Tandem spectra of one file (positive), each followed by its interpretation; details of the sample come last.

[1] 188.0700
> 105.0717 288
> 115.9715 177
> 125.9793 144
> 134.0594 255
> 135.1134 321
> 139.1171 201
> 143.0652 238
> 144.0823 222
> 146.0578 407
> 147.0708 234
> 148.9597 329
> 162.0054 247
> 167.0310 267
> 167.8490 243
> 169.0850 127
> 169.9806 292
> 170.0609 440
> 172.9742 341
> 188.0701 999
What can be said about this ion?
Ion formula probably C11H10NO2+. Much of the strong signal is not assigned to this ion. Retention 1.1 min.

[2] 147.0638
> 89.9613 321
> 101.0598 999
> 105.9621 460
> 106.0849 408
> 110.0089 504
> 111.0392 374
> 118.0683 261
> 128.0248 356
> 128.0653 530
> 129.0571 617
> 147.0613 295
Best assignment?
Ion formula probably C6H11O4+. This scan alone may not settle the call. Much of the strong signal is not assigned to this ion. Retention 1.1 min.

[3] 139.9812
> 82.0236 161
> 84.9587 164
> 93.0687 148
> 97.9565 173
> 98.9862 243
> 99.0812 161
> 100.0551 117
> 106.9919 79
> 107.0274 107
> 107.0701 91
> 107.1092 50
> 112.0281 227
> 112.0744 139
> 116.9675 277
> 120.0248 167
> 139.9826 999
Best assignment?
Likely inorganic or metal-containing ion. This scan alone may not settle the call. (p = 0.74). Retention 1.2 min.

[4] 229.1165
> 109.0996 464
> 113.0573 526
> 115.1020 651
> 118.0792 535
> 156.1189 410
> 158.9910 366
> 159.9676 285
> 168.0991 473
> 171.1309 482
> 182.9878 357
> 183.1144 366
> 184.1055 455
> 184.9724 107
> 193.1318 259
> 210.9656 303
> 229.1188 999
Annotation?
Ion formula probably C10H17N2O4+. This scan alone may not settle the call. Much of the strong signal is not assigned to this ion. Retention 1.2 min.

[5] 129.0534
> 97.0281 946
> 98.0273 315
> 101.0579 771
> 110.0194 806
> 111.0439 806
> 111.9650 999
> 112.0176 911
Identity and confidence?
Ion formula probably C6H9O3+. This scan alone may not settle the call. Retention 1.3 min.

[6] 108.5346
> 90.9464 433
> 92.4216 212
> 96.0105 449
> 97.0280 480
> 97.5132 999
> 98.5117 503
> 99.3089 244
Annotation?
Likely inorganic or metal-containing ion. This scan alone may not settle the call. (p = 0.78). Retention 1.4 min.

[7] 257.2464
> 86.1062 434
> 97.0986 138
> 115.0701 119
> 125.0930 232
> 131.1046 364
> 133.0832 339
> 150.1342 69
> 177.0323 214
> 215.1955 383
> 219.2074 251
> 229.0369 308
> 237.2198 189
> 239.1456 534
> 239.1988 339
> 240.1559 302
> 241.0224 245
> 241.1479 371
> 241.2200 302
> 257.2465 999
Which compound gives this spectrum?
Ion formula probably C16H33O2+. This scan alone may not settle the call. Much of the strong signal is not assigned to this ion. Retention 1.5 min.

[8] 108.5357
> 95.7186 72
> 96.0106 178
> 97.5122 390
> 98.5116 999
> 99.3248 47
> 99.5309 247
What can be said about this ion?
Likely inorganic or metal-containing ion. This scan alone may not settle the call. (p = 0.76). Retention 1.5 min.

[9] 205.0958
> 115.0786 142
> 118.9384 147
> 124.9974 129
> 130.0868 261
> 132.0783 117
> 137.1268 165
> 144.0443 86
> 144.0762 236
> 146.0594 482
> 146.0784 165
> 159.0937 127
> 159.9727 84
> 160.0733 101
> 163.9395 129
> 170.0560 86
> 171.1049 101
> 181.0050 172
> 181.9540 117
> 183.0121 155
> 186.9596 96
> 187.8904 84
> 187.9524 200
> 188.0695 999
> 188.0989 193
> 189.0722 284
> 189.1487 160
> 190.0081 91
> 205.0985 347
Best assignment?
Ion formula probably C11H13N2O2+. Much of the strong signal is not assigned to this ion. Retention 1.6 min.

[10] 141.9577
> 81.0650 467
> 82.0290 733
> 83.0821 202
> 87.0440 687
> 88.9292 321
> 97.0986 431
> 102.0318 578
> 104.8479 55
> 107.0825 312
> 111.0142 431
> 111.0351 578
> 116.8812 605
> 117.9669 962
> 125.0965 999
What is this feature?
No confident match or formula. Retention 1.6 min.

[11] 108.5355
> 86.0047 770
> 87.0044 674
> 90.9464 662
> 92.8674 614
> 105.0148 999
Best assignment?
Likely inorganic or metal-containing ion. This scan alone may not settle the call. (p = 0.72). Retention 1.6 min.

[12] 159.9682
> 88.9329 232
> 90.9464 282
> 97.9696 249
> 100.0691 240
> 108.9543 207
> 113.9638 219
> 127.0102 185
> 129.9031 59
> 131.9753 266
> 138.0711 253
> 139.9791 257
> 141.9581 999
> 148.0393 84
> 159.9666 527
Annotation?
Likely inorganic or metal-containing ion. This scan alone may not settle the call. (p = 0.74). Retention 1.6 min.

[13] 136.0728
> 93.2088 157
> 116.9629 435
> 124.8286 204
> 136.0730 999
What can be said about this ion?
Composition C6H11NNaO+; not identified further. Another ion of the same compound would help confirm this. Retention 1.6 min.

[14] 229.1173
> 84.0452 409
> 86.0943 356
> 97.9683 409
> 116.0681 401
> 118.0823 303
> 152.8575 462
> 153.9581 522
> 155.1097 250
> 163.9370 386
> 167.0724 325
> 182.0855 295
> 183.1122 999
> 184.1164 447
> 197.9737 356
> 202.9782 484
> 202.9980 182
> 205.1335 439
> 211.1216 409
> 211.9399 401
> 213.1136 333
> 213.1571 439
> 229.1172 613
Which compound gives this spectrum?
Composition C10H17N2O4+; not identified further. This scan alone may not settle the call. Much of the strong signal is not assigned to this ion. Retention 1.6 min.

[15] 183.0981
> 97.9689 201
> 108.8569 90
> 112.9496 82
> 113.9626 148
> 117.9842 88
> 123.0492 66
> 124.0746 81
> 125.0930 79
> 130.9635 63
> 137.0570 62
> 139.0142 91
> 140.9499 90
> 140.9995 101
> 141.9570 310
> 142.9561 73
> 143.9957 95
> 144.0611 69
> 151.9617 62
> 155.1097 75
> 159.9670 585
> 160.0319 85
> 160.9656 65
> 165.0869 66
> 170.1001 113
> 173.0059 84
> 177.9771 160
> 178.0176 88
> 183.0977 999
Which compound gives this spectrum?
Likely inorganic or metal-containing ion. This scan alone may not settle the call. (p = 0.78). Retention 1.7 min.

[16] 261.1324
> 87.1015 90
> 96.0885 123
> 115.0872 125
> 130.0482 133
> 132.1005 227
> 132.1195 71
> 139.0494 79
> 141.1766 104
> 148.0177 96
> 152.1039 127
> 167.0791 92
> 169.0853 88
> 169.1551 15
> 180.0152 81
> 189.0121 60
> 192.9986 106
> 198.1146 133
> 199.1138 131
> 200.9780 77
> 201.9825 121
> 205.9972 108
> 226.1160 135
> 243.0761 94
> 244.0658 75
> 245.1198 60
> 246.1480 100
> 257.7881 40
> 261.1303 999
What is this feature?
Ion formula probably C10H22NaO6+. Another ion of the same compound would help confirm this. Retention 1.9 min.

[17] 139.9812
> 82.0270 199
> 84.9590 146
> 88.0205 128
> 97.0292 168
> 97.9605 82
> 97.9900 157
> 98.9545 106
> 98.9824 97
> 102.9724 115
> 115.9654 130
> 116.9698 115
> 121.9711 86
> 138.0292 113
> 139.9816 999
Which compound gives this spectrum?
Likely inorganic or metal-containing ion. This scan alone may not settle the call. (p = 0.70). Retention 1.9 min.

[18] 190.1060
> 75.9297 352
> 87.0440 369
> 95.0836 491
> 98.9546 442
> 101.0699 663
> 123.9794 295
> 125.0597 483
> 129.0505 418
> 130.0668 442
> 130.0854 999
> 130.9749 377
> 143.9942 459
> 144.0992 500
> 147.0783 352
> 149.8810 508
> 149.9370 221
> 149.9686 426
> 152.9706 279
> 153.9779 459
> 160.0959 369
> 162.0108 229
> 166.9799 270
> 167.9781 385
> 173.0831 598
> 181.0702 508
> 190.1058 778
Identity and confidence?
Ion formula probably C8H16NO4+. This scan alone may not settle the call. Much of the strong signal is not assigned to this ion. Retention 1.9 min.

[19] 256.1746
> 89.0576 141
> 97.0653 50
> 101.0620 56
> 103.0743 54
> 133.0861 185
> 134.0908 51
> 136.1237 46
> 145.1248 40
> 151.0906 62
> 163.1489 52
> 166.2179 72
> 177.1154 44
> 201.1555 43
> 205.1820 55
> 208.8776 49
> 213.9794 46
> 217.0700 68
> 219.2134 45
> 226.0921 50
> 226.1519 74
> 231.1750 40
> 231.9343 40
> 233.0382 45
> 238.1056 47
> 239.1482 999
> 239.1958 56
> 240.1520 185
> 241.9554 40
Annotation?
[M+NH4]+ of C10H22O6, probably pentaethylene glycol, OCCOCCOCCOCCOCCO. This scan alone may not settle the call. (p = 0.82). Retention 1.9 min.
Annotated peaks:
  239.1482 C10H23O6+ loss of NH3
  133.0861 C6H13O3+ (piece *CCOCCOCCO)
  103.0743 C5H11O2+
  97.0653 C6H9O+
Ranked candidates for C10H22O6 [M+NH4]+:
  0.82 pentaethylene glycol, OCCOCCOCCOCCOCCO
  0.18 something else

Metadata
Organism or sample type: Homo sapiens
Acquired on: maXis
This injection: method: C18 positive ESI, maXis Q-TOF; time: week 0; treatment: personal products before study; material: skin swab, Foot; clinical group: healthy
Dataset: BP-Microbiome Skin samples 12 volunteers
